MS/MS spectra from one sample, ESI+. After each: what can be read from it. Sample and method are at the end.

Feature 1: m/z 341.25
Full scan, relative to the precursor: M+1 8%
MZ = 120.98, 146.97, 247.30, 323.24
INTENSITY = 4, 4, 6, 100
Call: Best ion formula, uncertain: C23H33O2+. The call may need more than this one scan. Retention time: 4125 s. Energy setting: 35.

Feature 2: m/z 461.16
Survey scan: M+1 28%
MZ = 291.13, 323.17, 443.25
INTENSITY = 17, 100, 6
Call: Best ion formula, uncertain: C25H26NaO7+. The call may need more than this one scan. Retention time: 4059 s. Energy setting: 35.

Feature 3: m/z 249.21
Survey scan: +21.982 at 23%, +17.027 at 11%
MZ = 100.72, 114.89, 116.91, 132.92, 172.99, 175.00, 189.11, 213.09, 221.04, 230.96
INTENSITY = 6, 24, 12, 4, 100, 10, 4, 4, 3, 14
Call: Best ion formula, uncertain: C13H29O4+. The call may need more than this one scan. Retention time: 4109 s. Energy setting: 35.

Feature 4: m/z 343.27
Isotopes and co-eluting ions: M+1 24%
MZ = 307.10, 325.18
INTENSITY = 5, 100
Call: Best ion formula, uncertain: C20H39O2S+. The call may need more than this one scan. Retention time: 4080 s. Energy setting: 35.

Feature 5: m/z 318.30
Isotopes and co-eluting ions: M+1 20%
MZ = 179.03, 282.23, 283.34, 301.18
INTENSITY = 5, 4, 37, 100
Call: Best ion formula, uncertain: C18H40NO3+. The call may need more than this one scan. Retention time: 4030 s. Energy setting: 35.

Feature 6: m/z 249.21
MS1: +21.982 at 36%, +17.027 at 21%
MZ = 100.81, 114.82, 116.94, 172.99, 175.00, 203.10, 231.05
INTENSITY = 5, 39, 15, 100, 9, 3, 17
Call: Best ion formula, uncertain: C13H29O4+. The call may need more than this one scan. Retention time: 4084 s. Energy setting: 35.

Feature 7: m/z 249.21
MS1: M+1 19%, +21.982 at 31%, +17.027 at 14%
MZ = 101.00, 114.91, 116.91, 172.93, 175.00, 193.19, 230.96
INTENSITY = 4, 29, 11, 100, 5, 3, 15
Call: Best ion formula, uncertain: C13H29O4+. The call may need more than this one scan. Retention time: 4025 s. Energy setting: 35.

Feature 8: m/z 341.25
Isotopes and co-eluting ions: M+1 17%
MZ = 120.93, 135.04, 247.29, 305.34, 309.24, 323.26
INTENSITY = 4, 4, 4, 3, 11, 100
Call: Best ion formula, uncertain: C23H33O2+. The call may need more than this one scan. Retention time: 4046 s. Energy setting: 35.

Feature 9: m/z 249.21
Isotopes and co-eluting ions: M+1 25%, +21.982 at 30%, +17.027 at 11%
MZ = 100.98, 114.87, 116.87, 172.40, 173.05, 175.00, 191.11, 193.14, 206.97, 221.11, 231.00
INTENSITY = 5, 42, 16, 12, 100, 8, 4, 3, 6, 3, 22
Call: Best ion formula, uncertain: C13H29O4+. The call may need more than this one scan. Retention time: 4049 s. Energy setting: 35.

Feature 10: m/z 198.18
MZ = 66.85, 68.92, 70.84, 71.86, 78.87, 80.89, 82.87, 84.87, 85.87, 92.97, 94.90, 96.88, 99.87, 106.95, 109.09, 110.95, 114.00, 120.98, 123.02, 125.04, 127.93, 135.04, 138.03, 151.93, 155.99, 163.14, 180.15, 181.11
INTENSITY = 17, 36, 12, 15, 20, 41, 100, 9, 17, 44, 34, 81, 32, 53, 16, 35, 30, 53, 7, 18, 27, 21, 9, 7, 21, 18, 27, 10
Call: Best ion formula, uncertain: C12H24NO+. The call may need more than this one scan. Retention time: 4101 s. Energy setting: 35.

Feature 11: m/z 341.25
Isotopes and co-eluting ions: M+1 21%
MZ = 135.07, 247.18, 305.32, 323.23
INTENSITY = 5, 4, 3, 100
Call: Best ion formula, uncertain: C23H33O2+. The call may need more than this one scan. Retention time: 4074 s. Energy setting: 35.

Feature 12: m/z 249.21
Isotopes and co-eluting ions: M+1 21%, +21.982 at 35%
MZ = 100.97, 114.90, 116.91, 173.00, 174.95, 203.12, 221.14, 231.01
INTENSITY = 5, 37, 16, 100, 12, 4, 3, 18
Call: Best ion formula, uncertain: C13H29O4+. The call may need more than this one scan. Retention time: 4081 s. Energy setting: 35.

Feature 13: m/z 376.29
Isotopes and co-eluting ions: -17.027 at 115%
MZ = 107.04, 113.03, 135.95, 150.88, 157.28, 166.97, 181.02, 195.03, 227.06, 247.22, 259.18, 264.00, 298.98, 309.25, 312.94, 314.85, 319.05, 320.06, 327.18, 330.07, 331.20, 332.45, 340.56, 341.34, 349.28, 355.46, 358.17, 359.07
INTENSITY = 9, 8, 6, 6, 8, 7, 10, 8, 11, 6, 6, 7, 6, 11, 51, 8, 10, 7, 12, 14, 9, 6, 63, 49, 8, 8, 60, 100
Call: Best ion formula, uncertain: C23H38NO3+. The call may need more than this one scan. Retention time: 4089 s. Energy setting: 35.

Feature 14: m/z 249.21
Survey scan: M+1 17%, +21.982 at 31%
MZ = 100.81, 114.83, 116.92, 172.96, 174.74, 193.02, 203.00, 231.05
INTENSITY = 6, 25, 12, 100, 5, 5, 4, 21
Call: Best ion formula, uncertain: C13H29O4+. The call may need more than this one scan. Retention time: 4106 s. Energy setting: 35.

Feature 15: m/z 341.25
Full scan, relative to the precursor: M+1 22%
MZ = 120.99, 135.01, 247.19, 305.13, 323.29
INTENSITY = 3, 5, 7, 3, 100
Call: Best ion formula, uncertain: C23H33O2+. The call may need more than this one scan. Retention time: 4077 s. Energy setting: 35.

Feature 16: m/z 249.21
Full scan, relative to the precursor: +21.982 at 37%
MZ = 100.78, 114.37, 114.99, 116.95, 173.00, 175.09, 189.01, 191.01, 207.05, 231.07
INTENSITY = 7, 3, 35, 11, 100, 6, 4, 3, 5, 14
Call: Best ion formula, uncertain: C13H29O4+. The call may need more than this one scan. Retention time: 4056 s. Energy setting: 35.

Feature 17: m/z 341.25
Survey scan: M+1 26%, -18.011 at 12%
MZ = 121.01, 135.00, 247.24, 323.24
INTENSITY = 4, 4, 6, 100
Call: Best ion formula, uncertain: C23H33O2+. The call may need more than this one scan. Retention time: 4132 s. Energy setting: 35.

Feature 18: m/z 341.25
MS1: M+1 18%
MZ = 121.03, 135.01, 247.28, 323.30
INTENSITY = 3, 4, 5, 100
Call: Best ion formula, uncertain: C23H33O2+. The call may need more than this one scan. Retention time: 4097 s. Energy setting: 35.

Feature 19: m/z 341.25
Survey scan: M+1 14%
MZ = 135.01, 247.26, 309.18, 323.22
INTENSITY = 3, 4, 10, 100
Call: Best ion formula, uncertain: C23H33O2+. The call may need more than this one scan. Retention time: 4049 s. Energy setting: 35.

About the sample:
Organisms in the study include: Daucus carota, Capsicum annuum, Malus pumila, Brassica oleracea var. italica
Mass spectrometer: LTQ-FT (Thermo Fisher Scientific)
This injection: organism: Daucus carota; tissue: root; isolate: KDRI2022_SE62_KP003
Study: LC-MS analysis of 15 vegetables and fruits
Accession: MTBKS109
